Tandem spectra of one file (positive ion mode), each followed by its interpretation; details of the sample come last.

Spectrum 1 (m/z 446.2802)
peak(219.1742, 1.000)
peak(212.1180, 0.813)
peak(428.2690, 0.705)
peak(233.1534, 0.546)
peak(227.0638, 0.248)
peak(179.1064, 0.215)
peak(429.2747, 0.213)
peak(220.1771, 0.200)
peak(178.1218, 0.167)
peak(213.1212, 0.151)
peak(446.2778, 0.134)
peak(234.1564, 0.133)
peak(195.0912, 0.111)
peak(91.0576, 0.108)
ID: No confident match or formula. Elutes at 2710 s.

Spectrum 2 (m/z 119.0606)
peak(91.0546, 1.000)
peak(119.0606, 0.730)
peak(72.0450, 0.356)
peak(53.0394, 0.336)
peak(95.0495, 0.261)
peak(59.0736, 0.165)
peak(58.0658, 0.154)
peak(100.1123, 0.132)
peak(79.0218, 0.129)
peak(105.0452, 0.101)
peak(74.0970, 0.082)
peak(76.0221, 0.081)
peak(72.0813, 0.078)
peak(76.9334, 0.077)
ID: Ion formula probably C7H7N2+. This spectrum alone may not be enough to confirm it. Elutes at 2712 s.

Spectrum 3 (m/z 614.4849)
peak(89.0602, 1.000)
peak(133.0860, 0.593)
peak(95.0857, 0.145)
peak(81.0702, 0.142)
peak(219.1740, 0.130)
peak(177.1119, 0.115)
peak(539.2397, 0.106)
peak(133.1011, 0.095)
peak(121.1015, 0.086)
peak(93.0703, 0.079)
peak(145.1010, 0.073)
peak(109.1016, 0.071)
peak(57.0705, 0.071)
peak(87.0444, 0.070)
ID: Fragments with one fitting formula: 145.1010 C11H13+, 133.1011 C10H13+, 133.0860 C6H13O3+, 121.1015 C9H13+, 109.1016 C8H13+, 95.0857 C7H11+, 93.0703 C7H9+, 89.0602 C4H9O2+, 87.0444 C4H7O2+, 81.0702 C6H9+. Possible markers: 133.0860 (polyethylene glycol unit), 89.0602 (polyethylene glycol unit). Elutes at 2715 s.

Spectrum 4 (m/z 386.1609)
peak(219.1741, 1.000) [C15H23O+]
peak(220.1773, 0.203)
peak(105.0701, 0.124) [C8H9+]
peak(384.1436, 0.091)
peak(167.9938, 0.074) [C7H6NS2+]
peak(217.1586, 0.074) [C15H21O+]
peak(57.0705, 0.058) [C4H9+]
peak(95.0857, 0.057) [C7H11+]
peak(312.8459, 0.049)
peak(161.0960, 0.049) [C11H13O+]
peak(189.1637, 0.042) [C14H21+]
peak(109.0650, 0.040)
peak(89.0602, 0.038)
peak(93.0702, 0.038)
ID: Ion formula probably C22H28NOS2+. Elutes at 2717 s.

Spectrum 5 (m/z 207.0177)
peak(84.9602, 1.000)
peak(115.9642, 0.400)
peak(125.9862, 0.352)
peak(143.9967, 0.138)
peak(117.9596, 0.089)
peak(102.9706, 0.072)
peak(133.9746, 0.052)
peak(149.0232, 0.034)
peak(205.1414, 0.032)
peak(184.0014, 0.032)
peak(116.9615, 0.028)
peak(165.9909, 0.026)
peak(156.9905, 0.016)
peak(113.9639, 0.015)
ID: Reads as inorganic or metal-containing ion. Elutes at 2717 s.

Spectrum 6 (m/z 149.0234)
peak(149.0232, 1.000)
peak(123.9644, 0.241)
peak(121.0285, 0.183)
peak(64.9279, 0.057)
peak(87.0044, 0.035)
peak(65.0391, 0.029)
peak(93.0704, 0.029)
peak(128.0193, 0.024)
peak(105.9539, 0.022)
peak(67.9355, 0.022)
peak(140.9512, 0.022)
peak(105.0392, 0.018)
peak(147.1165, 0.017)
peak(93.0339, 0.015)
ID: Ion formula probably C8H5O3+. Possibly formed in the source. Elutes at 2718 s.

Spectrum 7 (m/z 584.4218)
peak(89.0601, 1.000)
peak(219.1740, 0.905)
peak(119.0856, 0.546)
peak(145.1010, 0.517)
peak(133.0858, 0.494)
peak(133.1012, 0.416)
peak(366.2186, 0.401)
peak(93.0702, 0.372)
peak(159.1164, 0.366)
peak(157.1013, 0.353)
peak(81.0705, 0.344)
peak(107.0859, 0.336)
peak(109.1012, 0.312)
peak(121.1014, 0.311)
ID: Fragments with one fitting formula: 157.1013 C12H13+, 145.1010 C11H13+, 133.1012 C10H13+, 133.0858 C6H13O3+, 121.1014 C9H13+, 119.0856 C9H11+, 109.1012 C8H13+, 107.0859 C8H11+, 93.0702 C7H9+, 89.0601 C4H9O2+. Possible markers: 133.0858 (polyethylene glycol unit), 89.0601 (polyethylene glycol unit). Elutes at 2718 s.

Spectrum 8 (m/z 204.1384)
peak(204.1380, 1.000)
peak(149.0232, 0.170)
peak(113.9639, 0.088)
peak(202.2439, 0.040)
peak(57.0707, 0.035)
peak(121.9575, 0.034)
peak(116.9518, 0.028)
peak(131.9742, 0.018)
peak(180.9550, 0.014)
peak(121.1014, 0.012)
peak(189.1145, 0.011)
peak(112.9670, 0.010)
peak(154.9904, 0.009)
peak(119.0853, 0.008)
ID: Ion formula probably C13H18NO+. Elutes at 2719 s.

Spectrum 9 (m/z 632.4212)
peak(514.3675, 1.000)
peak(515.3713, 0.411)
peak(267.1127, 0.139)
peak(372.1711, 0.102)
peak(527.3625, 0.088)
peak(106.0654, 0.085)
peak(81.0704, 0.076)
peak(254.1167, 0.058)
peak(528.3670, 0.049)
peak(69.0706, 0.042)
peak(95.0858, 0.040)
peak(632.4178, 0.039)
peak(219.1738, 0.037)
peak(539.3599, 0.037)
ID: Fragments with one fitting formula: 106.0654 C7H8N+, 81.0704 C6H9+. Elutes at 2720 s.

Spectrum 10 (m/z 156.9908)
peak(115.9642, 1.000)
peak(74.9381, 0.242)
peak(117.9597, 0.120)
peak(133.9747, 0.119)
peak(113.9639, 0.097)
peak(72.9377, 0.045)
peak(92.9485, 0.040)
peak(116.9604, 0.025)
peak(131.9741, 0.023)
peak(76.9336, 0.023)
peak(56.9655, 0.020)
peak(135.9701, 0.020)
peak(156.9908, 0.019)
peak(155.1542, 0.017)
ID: Reads as inorganic or metal-containing ion. Elutes at 2720 s.

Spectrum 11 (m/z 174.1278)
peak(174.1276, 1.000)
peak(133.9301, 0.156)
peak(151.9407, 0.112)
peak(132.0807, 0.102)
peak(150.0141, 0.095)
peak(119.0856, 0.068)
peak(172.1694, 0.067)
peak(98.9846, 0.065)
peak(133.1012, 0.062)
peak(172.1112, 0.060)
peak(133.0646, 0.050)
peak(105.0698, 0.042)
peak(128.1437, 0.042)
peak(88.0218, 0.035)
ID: Precursor loses C3H6 to 132.0807. Fragments with one fitting formula: 133.1012 C10H13+, 132.0807 C9H10N+, 119.0856 C9H11+, 105.0698 C8H9+. Elutes at 2720 s.

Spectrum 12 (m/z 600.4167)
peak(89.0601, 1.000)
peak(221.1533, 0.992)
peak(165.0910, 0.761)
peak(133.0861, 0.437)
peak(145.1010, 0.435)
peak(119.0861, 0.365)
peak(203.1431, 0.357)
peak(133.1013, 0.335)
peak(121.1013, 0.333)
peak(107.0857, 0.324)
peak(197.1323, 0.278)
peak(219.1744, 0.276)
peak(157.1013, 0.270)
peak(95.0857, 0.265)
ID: Fragments with one fitting formula: 157.1013 C12H13+, 145.1010 C11H13+, 133.1013 C10H13+, 133.0861 C6H13O3+, 121.1013 C9H13+, 119.0861 C9H11+, 107.0857 C8H11+, 95.0857 C7H11+, 89.0601 C4H9O2+. Possible markers: 133.0861 (polyethylene glycol unit), 89.0601 (polyethylene glycol unit). Elutes at 2720 s.

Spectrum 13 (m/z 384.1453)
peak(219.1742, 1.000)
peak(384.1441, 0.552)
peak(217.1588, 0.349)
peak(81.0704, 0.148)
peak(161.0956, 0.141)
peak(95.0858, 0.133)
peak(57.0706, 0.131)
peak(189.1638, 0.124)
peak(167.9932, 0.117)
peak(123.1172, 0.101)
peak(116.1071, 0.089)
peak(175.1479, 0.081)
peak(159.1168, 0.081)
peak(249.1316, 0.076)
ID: Fragments with one fitting formula: 159.1168 C12H15+, 123.1172 C9H15+, 116.1071 C6H14NO+, 95.0858 C7H11+, 81.0704 C6H9+. Elutes at 2721 s.

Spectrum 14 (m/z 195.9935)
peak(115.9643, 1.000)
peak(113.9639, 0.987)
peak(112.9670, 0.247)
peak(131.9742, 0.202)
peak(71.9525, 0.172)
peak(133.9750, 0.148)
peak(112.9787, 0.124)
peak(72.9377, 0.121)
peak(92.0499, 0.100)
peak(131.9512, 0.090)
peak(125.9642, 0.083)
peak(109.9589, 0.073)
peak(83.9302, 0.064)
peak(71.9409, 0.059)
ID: Reads as inorganic or metal-containing ion. Elutes at 2723 s.

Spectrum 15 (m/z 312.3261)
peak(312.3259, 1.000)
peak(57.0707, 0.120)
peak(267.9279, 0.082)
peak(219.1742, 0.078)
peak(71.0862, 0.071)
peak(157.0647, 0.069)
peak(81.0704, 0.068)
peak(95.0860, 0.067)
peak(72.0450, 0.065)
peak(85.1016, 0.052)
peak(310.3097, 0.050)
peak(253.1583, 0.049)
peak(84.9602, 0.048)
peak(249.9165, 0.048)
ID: Ion C20H42NO+, likely [M+H]+ of C20H41NO; structure open. Elutes at 2723 s.

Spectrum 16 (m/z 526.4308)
peak(89.0602, 1.000)
peak(133.0859, 0.581)
peak(219.1741, 0.460) [C15H23O+]
peak(310.1554, 0.171)
peak(177.1124, 0.098)
peak(212.1177, 0.064)
peak(134.0890, 0.056)
peak(81.0703, 0.056) [C6H9+]
peak(123.1170, 0.055) [C9H15+]
peak(95.0858, 0.051) [C7H11+]
peak(93.0700, 0.050) [C7H9+]
peak(292.1434, 0.050)
peak(368.3522, 0.038)
peak(308.1737, 0.038)
ID: Ion formula probably C27H60NO8+. Elutes at 2724 s.
Chance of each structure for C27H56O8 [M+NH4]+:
CCCCCCCCCCCCCOCCOCCOCCOCCOCCOCCOCCO 0.44
CC(C)CCCCCCCCCCOCCOCCOCCOCCOCCOCCOCCO 0.03
something else 0.53

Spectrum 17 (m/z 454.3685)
peak(219.1741, 1.000) [C15H23O+]
peak(220.1774, 0.165)
peak(89.0602, 0.102)
peak(213.1213, 0.068)
peak(133.0858, 0.061)
peak(142.1225, 0.054) [C8H16NO+]
peak(95.0860, 0.052) [C7H11+]
peak(214.1249, 0.029)
peak(212.1176, 0.029)
peak(81.0702, 0.028)
peak(283.2628, 0.028)
peak(57.0705, 0.026)
peak(174.1486, 0.025)
peak(109.1013, 0.019)
ID: Ion formula probably C30H48NO2+. Elutes at 2725 s.

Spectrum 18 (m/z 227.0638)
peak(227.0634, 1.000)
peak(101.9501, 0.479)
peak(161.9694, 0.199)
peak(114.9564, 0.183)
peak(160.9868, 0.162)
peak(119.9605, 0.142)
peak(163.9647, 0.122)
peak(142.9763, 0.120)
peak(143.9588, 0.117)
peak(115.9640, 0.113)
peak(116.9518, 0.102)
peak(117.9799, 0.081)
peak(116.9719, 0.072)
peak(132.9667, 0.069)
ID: No annotation. Elutes at 2725 s.

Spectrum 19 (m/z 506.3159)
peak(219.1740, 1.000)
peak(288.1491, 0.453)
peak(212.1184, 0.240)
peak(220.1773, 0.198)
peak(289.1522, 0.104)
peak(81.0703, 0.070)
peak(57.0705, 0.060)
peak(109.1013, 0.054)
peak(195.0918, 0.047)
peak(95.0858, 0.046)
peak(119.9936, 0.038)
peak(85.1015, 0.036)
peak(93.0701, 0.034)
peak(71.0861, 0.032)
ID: Fragments with one fitting formula: 109.1013 C8H13+, 81.0703 C6H9+. Elutes at 2725 s.

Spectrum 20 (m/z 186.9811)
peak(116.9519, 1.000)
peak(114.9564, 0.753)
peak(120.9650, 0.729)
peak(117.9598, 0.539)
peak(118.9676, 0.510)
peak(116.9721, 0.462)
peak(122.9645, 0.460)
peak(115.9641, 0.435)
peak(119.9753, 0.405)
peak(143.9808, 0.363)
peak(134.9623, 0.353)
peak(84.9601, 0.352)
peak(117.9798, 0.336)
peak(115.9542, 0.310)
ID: Reads as inorganic or metal-containing ion. Elutes at 2727 s.

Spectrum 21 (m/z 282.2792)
peak(282.2788, 1.000) [precursor]
peak(97.1015, 0.862) [C7H13+]
peak(83.0861, 0.844) [C6H11+]
peak(69.0705, 0.749) [C5H9+]
peak(89.0602, 0.715)
peak(95.0859, 0.657) [C7H11+]
peak(231.8989, 0.636)
peak(57.0707, 0.619) [C4H9+]
peak(81.0704, 0.521) [C6H9+]
peak(135.1167, 0.427) [C10H15+]
peak(236.8788, 0.410)
peak(193.9109, 0.406)
peak(109.1015, 0.394) [C8H13+]
peak(99.0808, 0.390) [C6H11O+]
ID: Ion formula C18H36NO+; adduct and structure open. Class: Fatty Acyls. Elutes at 2729 s.

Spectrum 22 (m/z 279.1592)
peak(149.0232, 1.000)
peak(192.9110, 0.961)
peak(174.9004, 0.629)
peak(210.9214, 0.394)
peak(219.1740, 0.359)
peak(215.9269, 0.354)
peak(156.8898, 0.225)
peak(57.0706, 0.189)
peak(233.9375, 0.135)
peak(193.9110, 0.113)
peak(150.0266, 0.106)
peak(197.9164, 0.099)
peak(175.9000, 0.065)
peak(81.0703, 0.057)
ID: Ion C16H23O4+, likely [M+H]+ of C16H22O4; structure open. Some main peaks are unassigned, so the spectrum may be mixed. Elutes at 2730 s.

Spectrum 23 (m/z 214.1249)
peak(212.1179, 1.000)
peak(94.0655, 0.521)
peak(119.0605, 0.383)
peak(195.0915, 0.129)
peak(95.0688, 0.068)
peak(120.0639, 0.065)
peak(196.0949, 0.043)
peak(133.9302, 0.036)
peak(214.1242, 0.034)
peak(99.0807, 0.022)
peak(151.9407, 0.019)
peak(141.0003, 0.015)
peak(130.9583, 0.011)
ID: Fragments with one fitting formula: 94.0655 C6H8N+. Elutes at 2732 s.

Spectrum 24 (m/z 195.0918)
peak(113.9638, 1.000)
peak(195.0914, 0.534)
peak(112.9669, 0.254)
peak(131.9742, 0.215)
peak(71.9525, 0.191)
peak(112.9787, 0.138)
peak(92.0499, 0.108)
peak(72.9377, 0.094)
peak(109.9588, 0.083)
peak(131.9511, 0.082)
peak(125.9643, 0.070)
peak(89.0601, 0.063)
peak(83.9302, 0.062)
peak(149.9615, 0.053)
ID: Ion formula C13H11N2+; adduct and structure open. Possibly formed in the source. Some main peaks are unassigned, so the spectrum may be mixed. Elutes at 2732 s.

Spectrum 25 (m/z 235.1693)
peak(235.1688, 1.000) [precursor]
peak(179.1064, 0.224) [C11H15O2+ loss of C4H8]
peak(57.0706, 0.159) [C4H9+]
peak(172.9772, 0.036)
peak(213.0116, 0.034)
peak(180.1102, 0.027)
peak(125.9642, 0.019)
peak(154.9667, 0.017)
peak(95.0858, 0.011) [C7H11+]
peak(123.0440, 0.010) [C7H7O2+]
peak(81.0702, 0.009)
peak(195.0893, 0.008)
peak(233.1540, 0.007)
peak(112.9785, 0.007)
ID: Tentatively 3,5-Ditert-butyl-4-hydroxybenzaldehyde, CC(C)(C)c1cc(C=O)cc(C(C)(C)C)c1O or a related isomer (C15H22O2, [M+H]+). Elutes at 2735 s.
Chance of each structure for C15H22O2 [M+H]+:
3,5-Ditert-butyl-4-hydroxybenzaldehyde, CC(C)(C)c1cc(C=O)cc(C(C)(C)C)c1O 0.42
3,5-Di-tert-butylsalicylaldehyde, CC(C)(C)c1cc(C=O)c(O)c(C(C)(C)C)c1 0.06
something else 0.52

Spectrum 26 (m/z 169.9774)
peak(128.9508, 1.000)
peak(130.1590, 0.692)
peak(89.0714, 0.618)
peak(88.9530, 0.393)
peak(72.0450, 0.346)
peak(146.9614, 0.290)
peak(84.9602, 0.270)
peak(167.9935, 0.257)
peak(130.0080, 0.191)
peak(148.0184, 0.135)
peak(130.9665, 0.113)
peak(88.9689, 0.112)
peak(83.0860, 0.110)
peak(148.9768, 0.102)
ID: Reads as inorganic or metal-containing ion. Elutes at 2735 s.

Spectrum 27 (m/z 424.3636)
peak(89.0602, 1.000)
peak(133.0858, 0.573)
peak(109.1012, 0.229) [C8H13+]
peak(81.0704, 0.224) [C6H9+]
peak(95.0858, 0.222) [C7H11+]
peak(212.1182, 0.202)
peak(57.0706, 0.199) [C4H9+]
peak(97.1015, 0.143) [C7H13+]
peak(69.0704, 0.128) [C5H9+]
peak(83.0858, 0.124) [C6H11+]
peak(239.1492, 0.120) [C10H23O6+]
peak(121.1012, 0.112) [C9H13+]
peak(85.1015, 0.106) [C6H13+]
peak(71.0860, 0.100) [C5H11+]
ID: Likely Laureth-5, CCCCCCCCCCCCOCCOCCOCCOCCOCCO or a close isomer (C22H46O6, [M+NH4]+). Class: Organooxygen compounds. Elutes at 2738 s.
Chance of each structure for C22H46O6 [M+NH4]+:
Laureth-5, CCCCCCCCCCCCOCCOCCOCCOCCOCCO 0.09
CCCCCCCCCCC(C)OCCOCCOCCOCCOCCO 0.08
CCCCCCCCCC(CC)OCCOCCOCCOCCOCCO 0.05
something else 0.78

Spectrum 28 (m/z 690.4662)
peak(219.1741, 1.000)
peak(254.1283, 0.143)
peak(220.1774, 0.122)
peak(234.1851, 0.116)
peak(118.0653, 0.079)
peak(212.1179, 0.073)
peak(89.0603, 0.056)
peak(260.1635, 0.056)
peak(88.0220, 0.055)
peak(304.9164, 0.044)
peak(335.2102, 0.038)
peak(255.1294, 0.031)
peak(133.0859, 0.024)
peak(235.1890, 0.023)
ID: Fragments with one fitting formula: 118.0653 C8H8N+, 89.0603 C4H9O2+. Elutes at 2739 s.

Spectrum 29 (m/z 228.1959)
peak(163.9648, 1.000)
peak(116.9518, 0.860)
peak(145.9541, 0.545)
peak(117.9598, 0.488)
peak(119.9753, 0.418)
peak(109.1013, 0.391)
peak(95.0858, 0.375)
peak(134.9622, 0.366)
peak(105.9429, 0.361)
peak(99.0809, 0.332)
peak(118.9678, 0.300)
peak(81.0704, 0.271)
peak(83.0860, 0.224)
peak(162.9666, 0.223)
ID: Ion formula probably C13H26NO2+. Elutes at 2739 s.

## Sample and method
Species: Nelumbo nucifera
MS platform: Q Exactive
Study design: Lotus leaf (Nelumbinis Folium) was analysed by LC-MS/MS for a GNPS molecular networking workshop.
Sample: method: Q Exactive; material: leaf
Data set: Workshop molecular network
Repository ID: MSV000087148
